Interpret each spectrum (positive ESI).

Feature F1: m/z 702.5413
313.2828 9
339.3056 29 C25H39+
364.2537 100
364.9077 4
390.2788 52
392.2814 10
684.5632 22
Call: Ion formula probably C39H77NO7P+. Estimated probability 0.84. Retention time: 1296 s.

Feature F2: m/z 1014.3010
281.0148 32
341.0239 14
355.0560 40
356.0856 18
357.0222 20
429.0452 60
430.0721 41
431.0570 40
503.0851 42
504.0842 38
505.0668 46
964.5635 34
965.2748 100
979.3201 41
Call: Likely siloxane background ion. This scan alone may not settle the call. Estimated probability 0.93. Retention time: 1285 s.

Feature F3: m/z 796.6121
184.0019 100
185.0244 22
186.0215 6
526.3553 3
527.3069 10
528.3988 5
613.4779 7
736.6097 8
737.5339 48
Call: Ion formula probably C46H85NO7P+. The selected precursor is its M+2 isotope peak. Estimated probability 0.52. Retention time: 1280 s.

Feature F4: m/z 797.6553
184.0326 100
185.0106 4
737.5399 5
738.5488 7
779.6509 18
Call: Composition C46H90N2O6P+; not identified further. This scan alone may not settle the call. Retention time: 1279 s.

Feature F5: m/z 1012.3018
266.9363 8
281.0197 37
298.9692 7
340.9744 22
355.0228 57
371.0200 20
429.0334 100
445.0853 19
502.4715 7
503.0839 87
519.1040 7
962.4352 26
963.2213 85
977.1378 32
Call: Likely siloxane background ion. This scan alone may not settle the call. Estimated probability 0.93. Retention time: 1284 s.

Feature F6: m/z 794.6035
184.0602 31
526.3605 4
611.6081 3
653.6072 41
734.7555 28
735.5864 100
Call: Ion formula probably C46H85NO7P+. Retention time: 1287 s.

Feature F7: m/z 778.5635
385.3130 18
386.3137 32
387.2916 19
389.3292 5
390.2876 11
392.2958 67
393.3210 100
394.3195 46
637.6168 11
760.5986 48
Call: Ion formula probably C45H79NO7P+. The selected precursor is its M+2 isotope peak. Retention time: 1279 s.

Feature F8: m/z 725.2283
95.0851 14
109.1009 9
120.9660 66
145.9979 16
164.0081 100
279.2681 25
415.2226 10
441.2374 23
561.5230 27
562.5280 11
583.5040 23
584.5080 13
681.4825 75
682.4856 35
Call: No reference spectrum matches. No confident formula. Small ions: 109.1009 C8H13+, 95.0851 C7H11+. Retention time: 1293 s.

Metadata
Organism: Homo sapiens
Extract: modified Folch chloroform/methanol
Material: plasma
Method: LC-MS positive mode, Orbitrap Velos, CSH column
Data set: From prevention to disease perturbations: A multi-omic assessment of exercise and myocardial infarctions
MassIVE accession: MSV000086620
